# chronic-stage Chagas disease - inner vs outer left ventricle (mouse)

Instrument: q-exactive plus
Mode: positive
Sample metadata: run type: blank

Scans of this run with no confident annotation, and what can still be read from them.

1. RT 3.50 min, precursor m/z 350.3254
strong (>30%): 89.0600 151.0963 [C6H15O4+]
medium (5-30%): 133.0859 268.0611
weak (<5%): 57.0704 [C4H9+] 309.0869
Assignment: Tentatively 2-[2-(2-tridecoxyethoxy)ethoxy]ethanol, CCCCCCCCCCCCCOCCOCCOCCO or a related isomer (C19H40O4, [M+NH4]+). Class: Organooxygen compounds.
Structure candidates for C19H40O4 [M+NH4]+, most likely first: 2-[2-(2-tridecoxyethoxy)ethoxy]ethanol, CCCCCCCCCCCCCOCCOCCOCCO 31%; 2-[2-(2-tridecan-2-yloxyethoxy)ethoxy]ethanol, CCCCCCCCCCCC(C)OCCOCCOCCO 9%; other 60%

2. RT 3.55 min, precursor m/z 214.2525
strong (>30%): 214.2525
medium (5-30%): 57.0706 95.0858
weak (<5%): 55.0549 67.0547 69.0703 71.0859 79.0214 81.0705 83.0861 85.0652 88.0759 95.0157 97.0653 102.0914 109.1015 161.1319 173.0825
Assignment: Composition C14H32N+; not identified further.

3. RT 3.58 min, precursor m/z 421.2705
strong (>30%): 57.0706 [C4H9+] 98.9845 [H4O4P+] 155.0102 [C3H8O5P+]
medium (5-30%): 55.0549 [C4H7+] 67.0547 [C5H7+] 69.0704 [C5H9+] 71.0861 [C5H11+] 81.0704 [C6H9+] 83.0859 [C6H11+] 85.1016 [C6H13+] 89.0601 95.0858 [C7H11+] 97.1015 [C7H13+] 109.1014 [C8H13+] 133.0861 239.1482 267.2674 [C18H35O+]
weak (<5%): 123.1168 [C9H15+]
Assignment: Tentative composition C21H42O6P+. Class: Glycerophospholipids.
Structure candidates for C21H41O6P [M+H]+, most likely first: CPA(18:0/0:0), CCCCCCCCCCCCCCCCCC(=O)OCC1COP(=O)(O)O1 41%; other 59%

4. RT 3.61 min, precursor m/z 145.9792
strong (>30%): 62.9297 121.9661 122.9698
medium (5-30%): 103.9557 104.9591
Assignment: Reads as inorganic or metal-containing ion.

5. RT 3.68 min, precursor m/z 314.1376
strong (>30%): 268.0961 [C16H14NO3+ loss of C2H6O] 286.1067 [C16H16NO4+ loss of C2H4]
medium (5-30%): 89.0601 103.0393 [C4H7O3+] 184.1120 [C13H14N+] 212.1067 [C14H14NO+]
weak (<5%): 87.0444 [C4H7O2+]
Assignment: Likely Coumarin 314, CCOC(=O)c1cc2cc3c4c(c2oc1=O)CCCN4CCC3 (C18H19NO4, [M+H]+). Class: Coumarins and derivatives.
Structure candidates for C18H19NO4 [M+H]+, most likely first: Coumarin 314, CCOC(=O)c1cc2cc3c4c(c2oc1=O)CCCN4CCC3 89%; other 11%

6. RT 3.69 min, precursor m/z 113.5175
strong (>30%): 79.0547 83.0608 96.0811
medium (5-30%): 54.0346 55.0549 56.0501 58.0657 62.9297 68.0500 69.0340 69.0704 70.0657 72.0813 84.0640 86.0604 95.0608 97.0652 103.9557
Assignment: Unknown.

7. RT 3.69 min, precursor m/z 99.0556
strong (>30%): 56.0502 [C3H6N+ loss of HNCO] 82.0655 99.0556 [precursor]
medium (5-30%): 57.0454 [C2H5N2+ loss of C2H2O] 58.0294 [C2H4NO+ loss of C2H3N] 58.0658 72.0450 [C3H6NO+ loss of HCN] 81.0450 [C4H5N2+ loss of H2O]
weak (<5%): 71.0497 71.0610 [C3H7N2+ loss of CO]
Assignment: Likely formula C4H6N2O ([M+H]+, ion C4H7N2O+).

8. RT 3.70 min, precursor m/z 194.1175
strong (>30%): 135.0440 [C8H7O2+ loss of C3H9N] 194.1173 [precursor]
medium (5-30%): 58.0658 [C3H8N+] 107.0493 [C7H7O+ loss of C4H9NO]
weak (<5%): 110.0717 136.0870
Assignment: Tentatively (4-carboxyphenyl)methyl-trimethylazanium, C[N+](C)(C)Cc1ccc(C(=O)O)cc1 or a related isomer (C11H16NO2, [M]+).
Structure candidates for C11H16NO2 [M]+, most likely first: (4-carboxyphenyl)methyl-trimethylazanium, C[N+](C)(C)Cc1ccc(C(=O)O)cc1 34%; (3-carboxyphenyl)methyl-trimethylazanium, C[N+](C)(C)Cc1cccc(C(=O)O)c1 6%; other 60%

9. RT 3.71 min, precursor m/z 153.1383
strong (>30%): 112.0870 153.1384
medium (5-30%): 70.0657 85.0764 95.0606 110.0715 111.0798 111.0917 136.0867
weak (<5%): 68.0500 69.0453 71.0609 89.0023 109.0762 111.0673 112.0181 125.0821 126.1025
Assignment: Composition C9H17N2+; not identified further.

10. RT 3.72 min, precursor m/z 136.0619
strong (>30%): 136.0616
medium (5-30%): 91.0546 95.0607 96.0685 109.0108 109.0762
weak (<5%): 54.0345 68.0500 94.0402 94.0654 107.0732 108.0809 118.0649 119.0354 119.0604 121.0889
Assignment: Tentative composition C5H6N5+. This spectrum alone may not be enough to confirm it.

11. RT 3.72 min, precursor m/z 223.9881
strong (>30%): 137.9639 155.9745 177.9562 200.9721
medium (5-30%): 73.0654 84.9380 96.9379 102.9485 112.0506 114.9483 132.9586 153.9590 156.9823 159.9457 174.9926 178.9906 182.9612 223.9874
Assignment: Reads as inorganic or metal-containing ion.

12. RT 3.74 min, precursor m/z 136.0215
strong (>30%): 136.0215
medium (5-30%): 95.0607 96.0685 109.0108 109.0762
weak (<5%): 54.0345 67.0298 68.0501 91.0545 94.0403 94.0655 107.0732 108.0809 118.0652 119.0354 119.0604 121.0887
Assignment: Tentative composition C7H6NS+. This spectrum alone may not be enough to confirm it.

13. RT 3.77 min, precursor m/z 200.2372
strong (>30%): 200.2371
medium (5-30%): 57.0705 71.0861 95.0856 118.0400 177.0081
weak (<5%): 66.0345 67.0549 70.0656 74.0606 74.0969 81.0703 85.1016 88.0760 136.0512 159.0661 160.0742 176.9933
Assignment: Tentative composition C13H30N+. This spectrum alone may not be enough to confirm it.

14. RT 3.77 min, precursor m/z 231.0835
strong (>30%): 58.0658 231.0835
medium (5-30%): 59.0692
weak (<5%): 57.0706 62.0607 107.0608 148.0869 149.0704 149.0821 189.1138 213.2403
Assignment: Small ions: 148.0869 C8H10N3+, 57.0706 C4H9+. Tentative formulas, best first: C6H11N6O4+ (46% of fragment height).

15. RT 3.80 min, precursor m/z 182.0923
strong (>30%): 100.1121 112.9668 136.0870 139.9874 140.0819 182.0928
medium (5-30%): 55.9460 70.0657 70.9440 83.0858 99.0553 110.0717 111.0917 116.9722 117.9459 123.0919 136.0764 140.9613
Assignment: Likely formula C8H11N3O2 ([M+H]+, ion C8H12N3O2+).
